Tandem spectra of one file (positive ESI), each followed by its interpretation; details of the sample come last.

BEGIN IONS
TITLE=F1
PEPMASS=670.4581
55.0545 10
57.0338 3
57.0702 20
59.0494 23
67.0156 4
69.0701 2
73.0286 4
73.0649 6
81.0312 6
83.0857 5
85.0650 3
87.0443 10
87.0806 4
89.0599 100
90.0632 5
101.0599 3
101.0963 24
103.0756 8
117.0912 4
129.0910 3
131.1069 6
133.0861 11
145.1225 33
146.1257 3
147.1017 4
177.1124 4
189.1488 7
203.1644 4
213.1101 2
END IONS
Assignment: Fragments with one fitting formula: 131.1069 C7H15O2+, 103.0756 C5H11O2+, 101.0963 C6H13O+, 89.0599 C4H9O2+, 87.0443 C4H7O2+, 83.0857 C6H11+, 73.0649 C4H9O+, 59.0494 C3H7O+, 57.0702 C4H9+, 55.0545 C4H7+. Often a marker: 89.0599 (polyethylene glycol unit); isomers are possible. tR 19.6 min.

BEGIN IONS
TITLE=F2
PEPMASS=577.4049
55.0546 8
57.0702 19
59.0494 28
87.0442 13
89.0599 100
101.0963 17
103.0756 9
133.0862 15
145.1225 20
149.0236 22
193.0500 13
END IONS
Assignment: Candidate ion formulas, none certain: C29H57N2O9+, score 0.32. Fragments with one fitting formula: 133.0862 C6H13O3+, 103.0756 C5H11O2+, 101.0963 C6H13O+, 89.0599 C4H9O2+, 87.0442 C4H7O2+, 59.0494 C3H7O+, 57.0702 C4H9+, 55.0546 C4H7+. Often a marker: 133.0862 (polyethylene glycol unit), 89.0599 (polyethylene glycol unit); isomers are possible. tR 19.6 min.

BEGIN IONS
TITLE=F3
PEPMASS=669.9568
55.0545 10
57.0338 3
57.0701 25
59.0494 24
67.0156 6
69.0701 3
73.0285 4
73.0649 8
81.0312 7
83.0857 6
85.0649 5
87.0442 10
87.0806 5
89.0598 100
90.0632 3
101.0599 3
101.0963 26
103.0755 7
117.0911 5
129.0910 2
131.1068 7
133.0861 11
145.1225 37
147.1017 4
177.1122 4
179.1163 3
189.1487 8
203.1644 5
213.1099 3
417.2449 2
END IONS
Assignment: Fragments with one fitting formula: 103.0755 C5H11O2+, 101.0963 C6H13O+, 89.0598 C4H9O2+, 87.0442 C4H7O2+, 83.0857 C6H11+, 73.0649 C4H9O+, 59.0494 C3H7O+, 57.0701 C4H9+, 55.0545 C4H7+. Often a marker: 89.0598 (polyethylene glycol unit); isomers are possible. tR 19.6 min.

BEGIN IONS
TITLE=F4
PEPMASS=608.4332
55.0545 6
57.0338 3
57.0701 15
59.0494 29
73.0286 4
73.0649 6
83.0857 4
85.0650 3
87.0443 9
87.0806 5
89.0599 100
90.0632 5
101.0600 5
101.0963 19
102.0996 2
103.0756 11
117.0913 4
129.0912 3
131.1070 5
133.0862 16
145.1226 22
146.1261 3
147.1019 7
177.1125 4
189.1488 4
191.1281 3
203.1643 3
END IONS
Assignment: Fragments with one fitting formula: 147.1019 C7H15O3+, 145.1226 C8H17O2+, 133.0862 C6H13O3+, 131.1070 C7H15O2+, 103.0756 C5H11O2+, 101.0963 C6H13O+, 89.0599 C4H9O2+, 87.0806 C5H11O+, 87.0443 C4H7O2+, 73.0649 C4H9O+, 59.0494 C3H7O+, 57.0701 C4H9+, 55.0545 C4H7+. Often a marker: 133.0862 (polyethylene glycol unit), 89.0599 (polyethylene glycol unit); isomers are possible. tR 19.5 min.

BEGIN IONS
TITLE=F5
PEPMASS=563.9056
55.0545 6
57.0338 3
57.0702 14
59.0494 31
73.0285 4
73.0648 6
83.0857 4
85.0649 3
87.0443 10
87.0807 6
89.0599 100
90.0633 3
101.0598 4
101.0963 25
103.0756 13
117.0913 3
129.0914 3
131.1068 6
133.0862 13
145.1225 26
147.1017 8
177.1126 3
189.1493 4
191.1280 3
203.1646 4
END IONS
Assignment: Fragments with one fitting formula: 145.1225 C8H17O2+, 133.0862 C6H13O3+, 103.0756 C5H11O2+, 101.0963 C6H13O+, 89.0599 C4H9O2+, 87.0807 C5H11O+, 87.0443 C4H7O2+, 59.0494 C3H7O+, 57.0702 C4H9+, 55.0545 C4H7+. Often a marker: 89.0599 (polyethylene glycol unit); isomers are possible. tR 19.6 min.

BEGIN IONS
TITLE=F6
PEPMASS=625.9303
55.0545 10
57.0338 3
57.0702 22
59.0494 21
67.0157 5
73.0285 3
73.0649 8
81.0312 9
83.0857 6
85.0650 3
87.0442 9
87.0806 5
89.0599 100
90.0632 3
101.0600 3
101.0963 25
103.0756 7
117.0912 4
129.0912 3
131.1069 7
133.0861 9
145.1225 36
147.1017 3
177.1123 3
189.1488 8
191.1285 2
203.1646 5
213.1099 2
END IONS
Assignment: Fragments with one fitting formula: 145.1225 C8H17O2+, 133.0861 C6H13O3+, 131.1069 C7H15O2+, 103.0756 C5H11O2+, 101.0963 C6H13O+, 89.0599 C4H9O2+, 87.0806 C5H11O+, 87.0442 C4H7O2+, 83.0857 C6H11+, 73.0649 C4H9O+, 59.0494 C3H7O+, 57.0702 C4H9+, 55.0545 C4H7+. Often a marker: 89.0599 (polyethylene glycol unit); isomers are possible. tR 19.7 min.

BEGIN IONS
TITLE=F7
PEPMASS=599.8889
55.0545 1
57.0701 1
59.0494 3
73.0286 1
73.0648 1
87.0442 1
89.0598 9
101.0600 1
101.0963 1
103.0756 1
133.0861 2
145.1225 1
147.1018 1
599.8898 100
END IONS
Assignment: Fragments with one fitting formula: 147.1018 C7H15O3+, 103.0756 C5H11O2+, 101.0963 C6H13O+, 101.0600 C5H9O2+, 89.0598 C4H9O2+, 87.0442 C4H7O2+, 73.0286 C3H5O2+, 59.0494 C3H7O+, 57.0701 C4H9+, 55.0545 C4H7+. Often a marker: 89.0598 (polyethylene glycol unit); isomers are possible. tR 19.6 min.

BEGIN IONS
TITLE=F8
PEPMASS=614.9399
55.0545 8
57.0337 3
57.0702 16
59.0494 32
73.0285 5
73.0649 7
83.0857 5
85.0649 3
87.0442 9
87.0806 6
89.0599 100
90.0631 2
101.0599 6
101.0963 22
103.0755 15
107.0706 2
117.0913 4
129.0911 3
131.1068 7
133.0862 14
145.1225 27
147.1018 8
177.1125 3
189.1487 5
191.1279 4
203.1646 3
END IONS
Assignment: Fragments with one fitting formula: 147.1018 C7H15O3+, 133.0862 C6H13O3+, 103.0755 C5H11O2+, 101.0963 C6H13O+, 101.0599 C5H9O2+, 89.0599 C4H9O2+, 87.0806 C5H11O+, 87.0442 C4H7O2+, 83.0857 C6H11+, 73.0649 C4H9O+, 59.0494 C3H7O+, 57.0702 C4H9+, 55.0545 C4H7+. Often a marker: 89.0599 (polyethylene glycol unit); isomers are possible. tR 19.7 min.

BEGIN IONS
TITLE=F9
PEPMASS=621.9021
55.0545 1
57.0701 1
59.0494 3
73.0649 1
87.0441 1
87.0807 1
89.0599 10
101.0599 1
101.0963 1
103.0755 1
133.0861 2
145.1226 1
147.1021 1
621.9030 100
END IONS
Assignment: Fragments with one fitting formula: 147.1021 C7H15O3+, 145.1226 C8H17O2+, 103.0755 C5H11O2+, 101.0963 C6H13O+, 101.0599 C5H9O2+, 89.0599 C4H9O2+, 87.0807 C5H11O+, 87.0441 C4H7O2+, 73.0649 C4H9O+, 59.0494 C3H7O+, 57.0701 C4H9+, 55.0545 C4H7+. Often a marker: 89.0599 (polyethylene glycol unit); isomers are possible. tR 19.5 min.

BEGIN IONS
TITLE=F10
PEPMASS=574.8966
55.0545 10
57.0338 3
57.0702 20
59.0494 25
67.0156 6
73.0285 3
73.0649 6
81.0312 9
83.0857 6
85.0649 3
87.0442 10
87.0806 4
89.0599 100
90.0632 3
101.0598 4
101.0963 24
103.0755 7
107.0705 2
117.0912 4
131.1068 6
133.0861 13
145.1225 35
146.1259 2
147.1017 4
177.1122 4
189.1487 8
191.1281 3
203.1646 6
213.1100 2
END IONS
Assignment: Fragments with one fitting formula: 103.0755 C5H11O2+, 101.0963 C6H13O+, 89.0599 C4H9O2+, 87.0442 C4H7O2+, 83.0857 C6H11+, 73.0649 C4H9O+, 59.0494 C3H7O+, 57.0702 C4H9+, 55.0545 C4H7+. Often a marker: 89.0599 (polyethylene glycol unit); isomers are possible. tR 19.6 min.

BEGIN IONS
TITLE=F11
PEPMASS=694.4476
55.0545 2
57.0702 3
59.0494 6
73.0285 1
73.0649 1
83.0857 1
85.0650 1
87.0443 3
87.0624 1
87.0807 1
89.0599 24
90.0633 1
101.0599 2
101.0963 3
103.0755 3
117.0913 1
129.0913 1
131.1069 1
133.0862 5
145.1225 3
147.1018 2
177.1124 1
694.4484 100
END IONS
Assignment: Fragments with one fitting formula: 147.1018 C7H15O3+, 133.0862 C6H13O3+, 103.0755 C5H11O2+, 101.0963 C6H13O+, 101.0599 C5H9O2+, 89.0599 C4H9O2+, 87.0443 C4H7O2+, 73.0649 C4H9O+, 73.0285 C3H5O2+, 59.0494 C3H7O+, 57.0702 C4H9+, 55.0545 C4H7+. Often a marker: 133.0862 (polyethylene glycol unit), 89.0599 (polyethylene glycol unit); isomers are possible. tR 19.6 min.

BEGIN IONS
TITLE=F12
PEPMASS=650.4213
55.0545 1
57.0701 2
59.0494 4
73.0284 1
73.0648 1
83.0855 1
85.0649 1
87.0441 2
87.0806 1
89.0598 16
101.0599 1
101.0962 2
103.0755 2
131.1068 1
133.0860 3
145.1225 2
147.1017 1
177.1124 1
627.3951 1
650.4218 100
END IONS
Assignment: Fragments with one fitting formula: 101.0599 C5H9O2+, 89.0598 C4H9O2+, 87.0441 C4H7O2+, 73.0284 C3H5O2+, 59.0494 C3H7O+, 57.0701 C4H9+, 55.0545 C4H7+. Often a marker: 89.0598 (polyethylene glycol unit); isomers are possible. tR 19.7 min.

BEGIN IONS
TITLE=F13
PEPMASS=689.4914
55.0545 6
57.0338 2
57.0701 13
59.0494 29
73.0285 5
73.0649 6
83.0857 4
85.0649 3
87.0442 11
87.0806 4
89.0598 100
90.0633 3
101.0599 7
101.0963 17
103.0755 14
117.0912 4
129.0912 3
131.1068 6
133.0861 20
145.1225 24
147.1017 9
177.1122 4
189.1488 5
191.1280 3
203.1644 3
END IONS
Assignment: Fragments with one fitting formula: 103.0755 C5H11O2+, 101.0963 C6H13O+, 101.0599 C5H9O2+, 89.0598 C4H9O2+, 87.0442 C4H7O2+, 73.0649 C4H9O+, 59.0494 C3H7O+, 57.0701 C4H9+, 55.0545 C4H7+. Often a marker: 89.0598 (polyethylene glycol unit); isomers are possible. tR 19.6 min.

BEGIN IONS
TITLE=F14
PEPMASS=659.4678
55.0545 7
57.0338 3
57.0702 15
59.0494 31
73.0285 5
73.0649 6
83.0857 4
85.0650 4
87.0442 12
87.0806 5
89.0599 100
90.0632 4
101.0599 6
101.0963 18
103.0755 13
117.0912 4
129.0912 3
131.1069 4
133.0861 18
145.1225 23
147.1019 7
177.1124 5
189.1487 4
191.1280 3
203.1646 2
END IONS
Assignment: Fragments with one fitting formula: 147.1019 C7H15O3+, 145.1225 C8H17O2+, 103.0755 C5H11O2+, 101.0963 C6H13O+, 101.0599 C5H9O2+, 89.0599 C4H9O2+, 87.0442 C4H7O2+, 73.0649 C4H9O+, 73.0285 C3H5O2+, 59.0494 C3H7O+, 57.0702 C4H9+, 55.0545 C4H7+. Often a marker: 89.0599 (polyethylene glycol unit); isomers are possible. tR 19.7 min.

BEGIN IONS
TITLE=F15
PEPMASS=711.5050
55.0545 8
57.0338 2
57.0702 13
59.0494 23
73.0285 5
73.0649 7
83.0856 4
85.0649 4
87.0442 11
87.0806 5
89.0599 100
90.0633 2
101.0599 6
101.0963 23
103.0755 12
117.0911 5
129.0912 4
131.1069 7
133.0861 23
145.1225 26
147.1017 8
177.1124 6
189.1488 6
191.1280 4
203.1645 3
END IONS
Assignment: Candidate ion formulas, none certain: C40H71O10+, score 0.68. The first would be C40H70O10 as [M+H]+. Assuming C40H71O10+: main product ions: 191.1280 C9H19O4+, 189.1488 C10H21O3+, 147.1017 C7H15O3+, 145.1225 C8H17O2+, 131.1069 C7H15O2+, 117.0911 C6H13O2+, 103.0755 C5H11O2+, 101.0963 C6H13O+, 101.0599 C5H9O2+, 87.0806 C5H11O+, 87.0442 C4H7O2+, 83.0856 C6H11+, 73.0649 C4H9O+, 73.0285 C3H5O2+, 59.0494 C3H7O+, 57.0702 C4H9+, 55.0545 C4H7+. tR 19.5 min.

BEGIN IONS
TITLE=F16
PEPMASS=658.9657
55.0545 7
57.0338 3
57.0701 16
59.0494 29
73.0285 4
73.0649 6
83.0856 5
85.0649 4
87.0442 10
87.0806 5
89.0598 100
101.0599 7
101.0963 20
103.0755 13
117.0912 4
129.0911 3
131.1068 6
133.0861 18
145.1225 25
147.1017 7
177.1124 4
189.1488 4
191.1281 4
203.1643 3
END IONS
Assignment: Fragments with one fitting formula: 103.0755 C5H11O2+, 101.0963 C6H13O+, 101.0599 C5H9O2+, 89.0598 C4H9O2+, 87.0442 C4H7O2+, 83.0856 C6H11+, 73.0649 C4H9O+, 59.0494 C3H7O+, 57.0701 C4H9+, 55.0545 C4H7+. Often a marker: 89.0598 (polyethylene glycol unit); isomers are possible. tR 19.6 min.

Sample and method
Acquired on: Q Exactive HF
Preparation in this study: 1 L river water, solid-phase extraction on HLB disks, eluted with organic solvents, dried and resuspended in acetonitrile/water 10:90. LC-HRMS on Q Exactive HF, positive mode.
This injection: extract: solid-phase extraction (HLB disk), acetonitrile/water 10:90; setting: river, Luxembourg monitoring; material: river surface water; method: LC-HRMS Q Exactive HF, positive mode
Study: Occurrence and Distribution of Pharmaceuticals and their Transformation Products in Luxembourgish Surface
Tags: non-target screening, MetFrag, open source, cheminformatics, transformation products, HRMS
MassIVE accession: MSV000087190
